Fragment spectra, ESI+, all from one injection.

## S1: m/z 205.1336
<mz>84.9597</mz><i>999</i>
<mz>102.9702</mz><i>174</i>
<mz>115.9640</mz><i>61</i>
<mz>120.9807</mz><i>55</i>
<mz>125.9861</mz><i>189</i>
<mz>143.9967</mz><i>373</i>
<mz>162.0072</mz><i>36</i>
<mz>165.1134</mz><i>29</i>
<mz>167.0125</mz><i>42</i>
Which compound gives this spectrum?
Tentative composition C12H17N2O+. Some main peaks are unassigned, so the spectrum may be mixed. Observed at 2.2 min.

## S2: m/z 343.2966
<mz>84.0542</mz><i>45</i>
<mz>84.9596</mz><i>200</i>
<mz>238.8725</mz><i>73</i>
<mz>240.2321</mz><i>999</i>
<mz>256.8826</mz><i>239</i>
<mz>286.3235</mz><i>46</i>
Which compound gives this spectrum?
Tentative composition C19H39N2O3+. A better scan would help confirm this. (p = 0.72). Observed at 2.4 min.
Assigned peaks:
  240.2321 C15H30NO+ loss of C4H9NO2

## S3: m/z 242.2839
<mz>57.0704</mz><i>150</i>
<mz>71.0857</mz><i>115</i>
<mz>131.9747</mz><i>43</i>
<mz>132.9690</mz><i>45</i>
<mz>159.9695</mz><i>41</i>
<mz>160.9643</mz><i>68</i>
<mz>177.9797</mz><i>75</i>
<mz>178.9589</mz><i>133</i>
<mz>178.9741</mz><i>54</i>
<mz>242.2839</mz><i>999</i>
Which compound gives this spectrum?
Ion formula C16H36N+; adduct and structure open. Observed at 2.4 min.

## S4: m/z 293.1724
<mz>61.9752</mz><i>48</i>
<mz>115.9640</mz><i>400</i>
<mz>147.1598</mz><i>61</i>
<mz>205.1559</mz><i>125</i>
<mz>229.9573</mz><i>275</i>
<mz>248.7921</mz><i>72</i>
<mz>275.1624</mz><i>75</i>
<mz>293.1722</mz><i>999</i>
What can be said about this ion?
Mass differences fit H2O to 275.1624. Observed at 2.4 min.

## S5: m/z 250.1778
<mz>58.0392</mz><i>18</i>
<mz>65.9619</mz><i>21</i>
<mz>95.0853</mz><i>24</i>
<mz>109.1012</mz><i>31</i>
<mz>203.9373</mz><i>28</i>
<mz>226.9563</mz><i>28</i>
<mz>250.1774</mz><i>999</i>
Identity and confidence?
Ion formula C13H25NNaO2+; adduct and structure open. This ion alone may not settle the call. Observed at 2.4 min.

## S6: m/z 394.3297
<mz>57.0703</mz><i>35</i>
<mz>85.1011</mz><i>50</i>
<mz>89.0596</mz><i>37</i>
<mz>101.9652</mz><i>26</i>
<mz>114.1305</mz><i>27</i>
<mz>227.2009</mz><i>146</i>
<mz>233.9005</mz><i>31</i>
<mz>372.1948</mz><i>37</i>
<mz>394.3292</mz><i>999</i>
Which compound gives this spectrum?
Not annotated. Observed at 2.7 min.

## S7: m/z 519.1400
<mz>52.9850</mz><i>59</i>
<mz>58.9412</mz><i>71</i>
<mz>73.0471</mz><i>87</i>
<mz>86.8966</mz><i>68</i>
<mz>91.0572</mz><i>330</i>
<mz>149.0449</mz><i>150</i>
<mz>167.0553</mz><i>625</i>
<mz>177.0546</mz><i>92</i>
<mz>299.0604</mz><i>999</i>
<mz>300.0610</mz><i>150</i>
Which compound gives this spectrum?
Reads as siloxane background ion. (p = 0.95). Observed at 2.9 min.

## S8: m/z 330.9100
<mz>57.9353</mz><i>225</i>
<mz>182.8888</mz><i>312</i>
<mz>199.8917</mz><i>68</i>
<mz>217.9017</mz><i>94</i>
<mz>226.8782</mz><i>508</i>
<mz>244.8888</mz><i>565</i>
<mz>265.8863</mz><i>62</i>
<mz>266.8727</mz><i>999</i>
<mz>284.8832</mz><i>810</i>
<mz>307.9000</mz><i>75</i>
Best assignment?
Reads as inorganic or metal-containing ion. (p = 0.80). Observed at 2.9 min.

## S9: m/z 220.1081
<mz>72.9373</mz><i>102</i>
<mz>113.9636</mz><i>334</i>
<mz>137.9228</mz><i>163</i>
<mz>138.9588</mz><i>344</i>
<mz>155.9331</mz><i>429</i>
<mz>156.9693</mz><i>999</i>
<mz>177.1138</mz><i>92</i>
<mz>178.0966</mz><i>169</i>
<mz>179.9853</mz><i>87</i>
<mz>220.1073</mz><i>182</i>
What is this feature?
Mass differences fit C2H2O to 178.0966. Observed at 2.9 min.

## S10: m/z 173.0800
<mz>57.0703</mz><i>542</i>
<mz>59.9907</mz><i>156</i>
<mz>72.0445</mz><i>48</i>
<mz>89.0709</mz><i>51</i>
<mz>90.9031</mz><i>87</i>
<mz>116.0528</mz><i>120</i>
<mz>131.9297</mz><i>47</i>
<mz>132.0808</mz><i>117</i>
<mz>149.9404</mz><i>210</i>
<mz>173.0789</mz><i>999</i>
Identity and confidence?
Not annotated. Observed at 2.9 min.

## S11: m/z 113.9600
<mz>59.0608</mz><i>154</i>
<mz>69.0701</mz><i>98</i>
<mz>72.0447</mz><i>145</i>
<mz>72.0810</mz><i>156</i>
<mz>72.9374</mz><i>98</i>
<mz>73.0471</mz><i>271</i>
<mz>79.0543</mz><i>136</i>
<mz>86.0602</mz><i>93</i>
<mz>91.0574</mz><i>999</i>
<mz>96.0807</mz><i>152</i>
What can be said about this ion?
Not annotated. Observed at 3.0 min.

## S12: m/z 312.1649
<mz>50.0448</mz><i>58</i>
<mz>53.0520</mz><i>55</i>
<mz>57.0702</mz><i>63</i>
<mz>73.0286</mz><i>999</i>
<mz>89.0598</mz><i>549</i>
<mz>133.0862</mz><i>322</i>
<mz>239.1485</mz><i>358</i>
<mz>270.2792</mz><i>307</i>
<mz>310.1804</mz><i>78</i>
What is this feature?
C12H26NO8+; most likely C12H22O8 as [M+NH4]+. No structure assigned. A better scan would help confirm this. (p = 0.73). Observed at 3.0 min.
Ranked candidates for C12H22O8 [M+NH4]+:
  O=COCCOCCOCCOCCOCCOC=O (in silico): 12%
  O=C(O)CCOCCOCCOCCOCCC(=O)O: 4%
  something else: 84%
Assigned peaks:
  57.0702 C4H9+
  73.0286 C3H5O2+
  89.0598 C4H9O2+
  133.0862 C6H13O3+ loss of C6H13NO5
  239.1485 C10H23O6+ loss of C2H3NO2

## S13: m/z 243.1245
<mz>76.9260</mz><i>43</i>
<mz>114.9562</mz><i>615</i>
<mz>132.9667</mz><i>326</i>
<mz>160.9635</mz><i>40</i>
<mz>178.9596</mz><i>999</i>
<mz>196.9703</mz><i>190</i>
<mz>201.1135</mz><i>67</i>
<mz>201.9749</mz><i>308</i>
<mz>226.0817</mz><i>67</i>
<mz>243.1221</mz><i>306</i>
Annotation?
Reads as inorganic or metal-containing ion. (p = 0.80). Observed at 3.0 min.

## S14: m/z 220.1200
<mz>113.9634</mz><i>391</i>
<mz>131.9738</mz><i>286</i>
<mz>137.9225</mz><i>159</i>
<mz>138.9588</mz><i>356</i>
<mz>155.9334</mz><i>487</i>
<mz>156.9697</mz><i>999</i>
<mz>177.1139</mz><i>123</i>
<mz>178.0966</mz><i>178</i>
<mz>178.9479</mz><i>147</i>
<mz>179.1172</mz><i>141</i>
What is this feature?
Mass differences fit HNCO to 177.1139. Observed at 3.0 min.

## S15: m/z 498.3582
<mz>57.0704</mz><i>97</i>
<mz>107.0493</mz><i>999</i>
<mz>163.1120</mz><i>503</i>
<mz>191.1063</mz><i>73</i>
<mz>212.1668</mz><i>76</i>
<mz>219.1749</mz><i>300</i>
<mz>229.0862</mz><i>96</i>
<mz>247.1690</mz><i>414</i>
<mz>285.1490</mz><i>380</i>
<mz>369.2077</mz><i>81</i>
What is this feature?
C31H48NO4+; most likely C31H44O4 as [M+NH4]+. No structure assigned. (p = 0.87). Observed at 3.0 min.
Assigned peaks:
  57.0704 C4H9+
  107.0493 C7H7O+
  163.1120 C11H15O+
  191.1063 C12H15O2+
  219.1749 C15H23O+
  229.0862 C14H13O3+
  247.1690 C16H23O2+
  285.1490 C18H21O3+

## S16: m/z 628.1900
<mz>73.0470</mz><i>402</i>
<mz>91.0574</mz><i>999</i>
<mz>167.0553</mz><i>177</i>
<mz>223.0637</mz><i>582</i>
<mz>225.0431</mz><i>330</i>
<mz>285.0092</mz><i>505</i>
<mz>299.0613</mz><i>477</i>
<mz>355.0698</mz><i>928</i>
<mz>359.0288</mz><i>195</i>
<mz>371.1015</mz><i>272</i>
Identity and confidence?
Reads as siloxane background ion. (p = 0.95). Observed at 3.0 min.

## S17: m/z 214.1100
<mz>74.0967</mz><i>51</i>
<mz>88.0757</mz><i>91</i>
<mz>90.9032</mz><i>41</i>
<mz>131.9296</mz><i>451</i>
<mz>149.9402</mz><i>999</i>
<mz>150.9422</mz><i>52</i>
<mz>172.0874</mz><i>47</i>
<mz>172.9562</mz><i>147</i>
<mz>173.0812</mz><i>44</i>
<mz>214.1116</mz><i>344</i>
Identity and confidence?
No confident match or formula. Observed at 3.0 min.

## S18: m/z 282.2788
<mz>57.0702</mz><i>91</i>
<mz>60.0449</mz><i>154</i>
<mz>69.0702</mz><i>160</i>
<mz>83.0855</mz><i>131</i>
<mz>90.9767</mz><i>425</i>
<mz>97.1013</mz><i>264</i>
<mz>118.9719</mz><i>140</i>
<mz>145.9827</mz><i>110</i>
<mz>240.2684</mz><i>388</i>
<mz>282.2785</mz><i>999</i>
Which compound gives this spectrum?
Ion formula C18H36NO+; adduct and structure open. (p = 1.00). Observed at 3.7 min.
Ranked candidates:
  CCCCCCC=CCCCCCCCCNC(C)=O as [M+H]+ (in silico): 13%
  N-[(2S,3R)-3-hydroxyhexadecan-2-yl]acetamide, CCCCCCCCCCCCCC(O)C(C)NC(C)=O as [M+H-H2O]+: 8%
  something else: 79%
Assigned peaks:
  57.0702 C4H9+
  60.0449 C2H6NO+
  69.0702 C5H9+
  83.0855 C6H11+ loss of C12H25NO
  97.1013 C7H13+ loss of C11H23NO
  240.2684 C16H34N+ loss of C2H2O
  282.2785 precursor

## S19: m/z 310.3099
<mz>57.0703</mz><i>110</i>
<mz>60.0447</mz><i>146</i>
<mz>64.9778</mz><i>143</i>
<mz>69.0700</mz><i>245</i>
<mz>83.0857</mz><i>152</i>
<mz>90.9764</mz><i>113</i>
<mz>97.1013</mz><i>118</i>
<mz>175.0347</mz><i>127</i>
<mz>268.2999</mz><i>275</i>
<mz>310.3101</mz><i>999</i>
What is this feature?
C20H40NO+; most likely C20H39NO as [M+H]+. No structure assigned. (p = 0.83). Observed at 4.3 min.
Ranked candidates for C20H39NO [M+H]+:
  N-[(Z)-octadec-9-enyl]acetamide, CCCCCCCCC=CCCCCCCCCNC(C)=O: 34%
  something else: 66%
Assigned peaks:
  57.0703 C4H9+
  60.0447 C2H6NO+
  69.0700 C5H9+
  83.0857 C6H11+
  97.1013 C7H13+
  268.2999 C18H38N+ loss of C2H2O
  310.3101 precursor

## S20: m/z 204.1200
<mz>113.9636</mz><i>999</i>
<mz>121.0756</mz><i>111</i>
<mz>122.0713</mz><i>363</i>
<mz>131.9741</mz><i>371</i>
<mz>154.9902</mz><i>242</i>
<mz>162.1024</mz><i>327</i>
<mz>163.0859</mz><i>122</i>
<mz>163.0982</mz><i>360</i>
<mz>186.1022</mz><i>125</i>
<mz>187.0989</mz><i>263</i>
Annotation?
Not annotated. Observed at 4.7 min.

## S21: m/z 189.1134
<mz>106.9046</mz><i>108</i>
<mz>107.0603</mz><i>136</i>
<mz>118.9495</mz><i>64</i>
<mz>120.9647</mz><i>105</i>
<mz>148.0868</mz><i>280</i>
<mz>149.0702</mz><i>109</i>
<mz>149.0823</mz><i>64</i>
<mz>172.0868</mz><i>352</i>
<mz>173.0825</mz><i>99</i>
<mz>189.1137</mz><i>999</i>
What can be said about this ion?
Ion formula C10H13N4+; adduct and structure open. A better scan would help confirm this. (p = 0.91). Observed at 5.2 min.
Assigned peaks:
  107.0603 C6H7N2+ loss of C4H6N2
  148.0868 C8H10N3+ loss of C2H3N
  149.0823 C7H9N4+ loss of C3H4
  172.0868 C10H10N3+ loss of NH3
  173.0825 C9H9N4+ loss of CH4
  189.1137 precursor

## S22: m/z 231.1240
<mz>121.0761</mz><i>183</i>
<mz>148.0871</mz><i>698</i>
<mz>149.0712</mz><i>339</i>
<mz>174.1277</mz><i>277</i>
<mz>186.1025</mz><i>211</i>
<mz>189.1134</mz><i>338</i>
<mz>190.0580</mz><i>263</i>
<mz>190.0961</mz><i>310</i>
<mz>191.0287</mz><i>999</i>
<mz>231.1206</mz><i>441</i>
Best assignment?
Tentative composition C12H15N4O+. This spectrum alone may not be enough to confirm it. Observed at 5.5 min.

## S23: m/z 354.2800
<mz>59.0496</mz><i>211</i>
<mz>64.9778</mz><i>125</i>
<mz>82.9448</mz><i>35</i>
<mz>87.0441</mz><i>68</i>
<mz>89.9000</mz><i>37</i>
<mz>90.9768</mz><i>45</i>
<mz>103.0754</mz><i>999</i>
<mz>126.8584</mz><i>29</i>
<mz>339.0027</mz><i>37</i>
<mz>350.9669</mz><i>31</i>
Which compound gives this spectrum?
Unassigned. Observed at 5.7 min.

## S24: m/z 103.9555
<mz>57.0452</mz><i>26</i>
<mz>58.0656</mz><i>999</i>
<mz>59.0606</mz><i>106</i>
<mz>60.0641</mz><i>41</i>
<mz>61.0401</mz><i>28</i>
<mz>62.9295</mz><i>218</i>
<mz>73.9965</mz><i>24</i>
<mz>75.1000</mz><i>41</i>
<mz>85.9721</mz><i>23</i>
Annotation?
No annotation. Observed at 5.9 min.

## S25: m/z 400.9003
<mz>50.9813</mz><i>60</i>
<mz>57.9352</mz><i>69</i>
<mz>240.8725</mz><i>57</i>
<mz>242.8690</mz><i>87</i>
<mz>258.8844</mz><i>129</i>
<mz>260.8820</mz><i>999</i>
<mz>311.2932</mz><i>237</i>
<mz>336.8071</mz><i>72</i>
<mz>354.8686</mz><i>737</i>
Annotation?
Reads as inorganic or metal-containing ion. (p = 0.80). Observed at 6.0 min.

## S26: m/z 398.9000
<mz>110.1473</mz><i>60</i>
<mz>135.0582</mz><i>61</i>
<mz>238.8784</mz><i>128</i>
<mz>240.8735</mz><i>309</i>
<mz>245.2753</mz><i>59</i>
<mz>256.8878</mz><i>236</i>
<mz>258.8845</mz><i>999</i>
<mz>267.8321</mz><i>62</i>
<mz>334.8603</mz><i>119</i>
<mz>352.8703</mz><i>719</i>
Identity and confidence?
Reads as inorganic or metal-containing ion. (p = 0.80). Observed at 6.0 min.

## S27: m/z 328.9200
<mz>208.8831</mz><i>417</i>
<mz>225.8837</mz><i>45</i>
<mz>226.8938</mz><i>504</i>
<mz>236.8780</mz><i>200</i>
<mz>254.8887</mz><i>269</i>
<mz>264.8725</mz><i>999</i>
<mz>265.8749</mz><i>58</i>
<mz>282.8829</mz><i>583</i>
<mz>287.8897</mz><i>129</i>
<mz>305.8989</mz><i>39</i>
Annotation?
Reads as inorganic or metal-containing ion. (p = 0.80). Observed at 6.0 min.

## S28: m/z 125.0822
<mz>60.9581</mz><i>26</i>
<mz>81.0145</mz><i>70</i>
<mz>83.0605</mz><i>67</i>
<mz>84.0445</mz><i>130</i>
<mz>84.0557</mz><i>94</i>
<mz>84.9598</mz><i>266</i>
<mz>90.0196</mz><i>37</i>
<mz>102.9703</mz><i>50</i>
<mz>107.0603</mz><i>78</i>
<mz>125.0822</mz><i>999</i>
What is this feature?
Tentative composition C5H9N4+. Observed at 6.0 min.

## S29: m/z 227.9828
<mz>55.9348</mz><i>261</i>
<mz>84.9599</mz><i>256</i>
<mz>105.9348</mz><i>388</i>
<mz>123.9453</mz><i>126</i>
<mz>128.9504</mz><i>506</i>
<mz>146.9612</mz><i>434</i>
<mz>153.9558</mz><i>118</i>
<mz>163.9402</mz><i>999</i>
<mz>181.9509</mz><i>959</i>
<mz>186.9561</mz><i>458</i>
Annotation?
Reads as inorganic or metal-containing ion. (p = 0.80). Observed at 6.3 min.

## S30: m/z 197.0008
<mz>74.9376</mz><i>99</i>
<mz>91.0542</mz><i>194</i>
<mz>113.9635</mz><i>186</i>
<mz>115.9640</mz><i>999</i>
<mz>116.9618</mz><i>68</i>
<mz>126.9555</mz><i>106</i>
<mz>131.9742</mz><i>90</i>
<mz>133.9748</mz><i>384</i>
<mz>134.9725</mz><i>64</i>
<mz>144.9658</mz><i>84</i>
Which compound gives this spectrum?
Reads as inorganic or metal-containing ion. (p = 0.80). Observed at 6.3 min.

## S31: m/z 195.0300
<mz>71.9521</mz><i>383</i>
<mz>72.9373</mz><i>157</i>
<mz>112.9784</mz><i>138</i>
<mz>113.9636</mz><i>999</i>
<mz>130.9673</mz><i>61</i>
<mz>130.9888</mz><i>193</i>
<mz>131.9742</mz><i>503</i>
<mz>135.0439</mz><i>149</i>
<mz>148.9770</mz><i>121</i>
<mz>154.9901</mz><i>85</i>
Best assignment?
Reads as inorganic or metal-containing ion. (p = 0.80). Observed at 6.3 min.

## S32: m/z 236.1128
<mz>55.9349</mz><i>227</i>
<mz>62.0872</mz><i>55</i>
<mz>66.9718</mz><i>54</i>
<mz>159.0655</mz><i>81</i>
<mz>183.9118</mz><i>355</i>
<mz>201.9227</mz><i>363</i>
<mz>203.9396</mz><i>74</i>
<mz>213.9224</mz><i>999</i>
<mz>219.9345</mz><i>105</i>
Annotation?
Reads as inorganic or metal-containing ion. (p = 0.80). Observed at 6.6 min.

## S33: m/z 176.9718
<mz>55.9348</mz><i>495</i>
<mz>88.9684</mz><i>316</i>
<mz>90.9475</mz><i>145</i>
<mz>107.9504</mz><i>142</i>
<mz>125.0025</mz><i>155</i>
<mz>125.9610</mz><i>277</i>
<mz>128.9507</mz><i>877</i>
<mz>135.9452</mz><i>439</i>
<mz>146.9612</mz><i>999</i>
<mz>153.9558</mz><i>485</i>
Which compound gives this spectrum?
Reads as inorganic or metal-containing ion. (p = 0.80). Observed at 6.8 min.

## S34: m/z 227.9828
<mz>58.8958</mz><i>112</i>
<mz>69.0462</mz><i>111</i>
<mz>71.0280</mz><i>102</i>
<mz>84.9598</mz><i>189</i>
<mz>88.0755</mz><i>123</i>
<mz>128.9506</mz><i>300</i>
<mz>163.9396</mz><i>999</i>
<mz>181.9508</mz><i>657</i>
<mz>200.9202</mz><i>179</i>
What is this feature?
Reads as inorganic or metal-containing ion. (p = 0.80). Observed at 6.9 min.

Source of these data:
Instrument: Q Exactive
Method: C18 RP-UHPLC positive, Q Exactive
Run type: blank
Project: cheese cultures - Jan 2018
